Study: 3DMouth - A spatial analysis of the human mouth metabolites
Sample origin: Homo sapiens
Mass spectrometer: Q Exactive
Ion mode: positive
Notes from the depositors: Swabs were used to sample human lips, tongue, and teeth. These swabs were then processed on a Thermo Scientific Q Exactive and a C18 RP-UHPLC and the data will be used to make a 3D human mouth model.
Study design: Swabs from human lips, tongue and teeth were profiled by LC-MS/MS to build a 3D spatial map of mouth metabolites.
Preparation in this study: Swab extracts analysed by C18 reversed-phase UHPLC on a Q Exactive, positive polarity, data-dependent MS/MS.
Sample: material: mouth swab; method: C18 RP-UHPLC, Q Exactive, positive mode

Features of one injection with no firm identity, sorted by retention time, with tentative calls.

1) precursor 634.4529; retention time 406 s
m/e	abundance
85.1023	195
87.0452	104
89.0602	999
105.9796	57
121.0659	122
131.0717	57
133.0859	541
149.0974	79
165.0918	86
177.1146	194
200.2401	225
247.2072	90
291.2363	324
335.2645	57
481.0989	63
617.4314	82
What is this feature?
Tentatively Nonoxynol-9, CCCCCCCCCc1ccc(OCCOCCOCCOCCOCCOCCOCCOCCOCCO)cc1 (C33H60O10, [M+NH4]+). Estimated probability 0.52.
Fragment ions: m/z 85.1023 C6H13+; m/z 87.0452 C4H7O2+; m/z 89.0602 C4H9O2+; m/z 121.0659 C8H9O+; m/z 131.0717 C6H11O3+; m/z 133.0859 C6H13O3+; m/z 149.0974 C10H13O+; m/z 165.0918 C10H13O2+; m/z 247.2072 C17H27O+; m/z 617.4314 C33H61O10+
Structure candidates for C33H60O10 [M+NH4]+, most likely first: 0.52 Nonoxynol-9, CCCCCCCCCc1ccc(OCCOCCOCCOCCOCCOCCOCCOCCOCCO)cc1; 0.08 CCCCCCC(C)(C)c1ccc(OCCOCCOCCOCCOCCOCCOCCOCCOCCO)cc1; 0.06 CCC(C)CC(C)(CC)c1ccc(OCCOCCOCCOCCOCCOCCOCCOCCOCCO)cc1; 0.06 CCC(C)CCC(CC)c1ccc(OCCOCCOCCOCCOCCOCCOCCOCCOCCO)cc1; 0.28 other

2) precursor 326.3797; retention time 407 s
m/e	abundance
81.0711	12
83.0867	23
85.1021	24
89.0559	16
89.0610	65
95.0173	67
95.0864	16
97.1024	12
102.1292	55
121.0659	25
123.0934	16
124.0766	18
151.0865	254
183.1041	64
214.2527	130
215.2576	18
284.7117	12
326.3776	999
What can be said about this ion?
Ion formula probably C22H48N+. A better scan would help confirm this.

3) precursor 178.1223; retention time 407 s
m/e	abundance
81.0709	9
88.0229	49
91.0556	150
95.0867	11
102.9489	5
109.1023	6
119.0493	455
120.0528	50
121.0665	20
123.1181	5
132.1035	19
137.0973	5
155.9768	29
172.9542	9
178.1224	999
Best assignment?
Ion formula probably C11H16NO+. A better scan would help confirm this. Estimated probability 0.84.
Fragment ions: m/z 91.0556 C7H7+; m/z 119.0493 C8H7O+; m/z 121.0665 C8H9O+; m/z 178.1224 C11H16NO+ precursor

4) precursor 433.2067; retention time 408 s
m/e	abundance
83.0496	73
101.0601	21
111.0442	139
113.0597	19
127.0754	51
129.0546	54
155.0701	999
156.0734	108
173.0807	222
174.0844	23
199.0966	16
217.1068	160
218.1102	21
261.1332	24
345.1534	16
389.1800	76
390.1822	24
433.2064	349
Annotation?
Tentatively 1,4,7,14,17,20-hexaoxacyclohexacosane-8,13,21,26-tetrone, O=C1CCCCC(=O)OCCOCCOC(=O)CCCCC(=O)OCCOCCO1 (C20H32O10, [M+H]+). Estimated probability 0.67.
Fragment ions: m/z 83.0496 C5H7O+; m/z 111.0442 C6H7O2+; m/z 127.0754 C7H11O2+; m/z 129.0546 C6H9O3+; m/z 155.0701 C8H11O3+; m/z 173.0807 C8H13O4+; m/z 217.1068 C10H17O5+; m/z 389.1800 C18H29O9+; m/z 433.2064 C20H33O10+ precursor
Structure candidates for C20H32O10 [M+H]+, most likely first: 0.67 1,4,7,14,17,20-hexaoxacyclohexacosane-8,13,21,26-tetrone, O=C1CCCCC(=O)OCCOCCOC(=O)CCCCC(=O)OCCOCCO1; 0.33 other

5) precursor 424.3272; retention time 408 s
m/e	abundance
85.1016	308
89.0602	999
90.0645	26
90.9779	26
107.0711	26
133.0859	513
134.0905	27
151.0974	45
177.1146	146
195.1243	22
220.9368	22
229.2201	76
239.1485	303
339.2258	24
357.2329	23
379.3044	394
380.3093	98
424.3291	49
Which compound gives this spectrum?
Ion formula probably C21H46NO7+. Estimated probability 0.58.
Fragment ions: m/z 85.1016 C6H13+; m/z 89.0602 C4H9O2+; m/z 133.0859 C6H13O3+; m/z 151.0974 C6H15O4+; m/z 239.1485 C10H23O6+; m/z 379.3044 C20H43O6+; m/z 424.3291 C21H46NO7+ precursor
Structure candidates for C21H42O7 [M+NH4]+, most likely first: 0.13 CCCCCCCCCCOCCOCCOCCOCCOCCOC=O (in silico); 0.87 other

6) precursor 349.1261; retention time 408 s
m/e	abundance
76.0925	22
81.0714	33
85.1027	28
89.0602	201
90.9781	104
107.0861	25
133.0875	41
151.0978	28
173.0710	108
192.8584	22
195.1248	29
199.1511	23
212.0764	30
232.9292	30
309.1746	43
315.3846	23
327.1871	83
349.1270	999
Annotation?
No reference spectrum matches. No formula scored well. By mass alone: 107.0861 C8H11+, 89.0602 C4H9O2+, 85.1027 C6H13+, 81.0714 C6H9+. Commonly read as 89.0602 (polyethylene glycol unit), though other structures fit.

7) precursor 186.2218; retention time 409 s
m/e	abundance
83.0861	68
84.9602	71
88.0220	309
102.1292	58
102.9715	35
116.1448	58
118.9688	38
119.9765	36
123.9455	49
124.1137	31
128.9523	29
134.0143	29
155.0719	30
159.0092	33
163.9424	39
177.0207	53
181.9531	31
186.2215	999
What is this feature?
Ion formula probably C12H28N+. Possibly formed in the source.

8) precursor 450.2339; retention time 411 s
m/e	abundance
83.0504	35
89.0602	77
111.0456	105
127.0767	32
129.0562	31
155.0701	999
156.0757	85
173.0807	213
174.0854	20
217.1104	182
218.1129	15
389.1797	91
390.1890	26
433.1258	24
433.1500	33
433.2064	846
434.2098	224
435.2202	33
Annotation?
[M+NH4]+ of C20H32O10, probably 1,4,7,14,17,20-hexaoxacyclohexacosane-8,13,21,26-tetrone, O=C1CCCCC(=O)OCCOCCOC(=O)CCCCC(=O)OCCOCCO1. Estimated probability 0.74.
Fragment ions: m/z 89.0602 C4H9O2+; m/z 111.0456 C6H7O2+; m/z 155.0701 C8H11O3+; m/z 173.0807 C8H13O4+; m/z 389.1797 C18H29O9+; m/z 433.2064 C20H33O10+
Structure candidates for C20H32O10 [M+NH4]+, most likely first: 0.74 1,4,7,14,17,20-hexaoxacyclohexacosane-8,13,21,26-tetrone, O=C1CCCCC(=O)OCCOCCOC(=O)CCCCC(=O)OCCOCCO1; 0.26 other
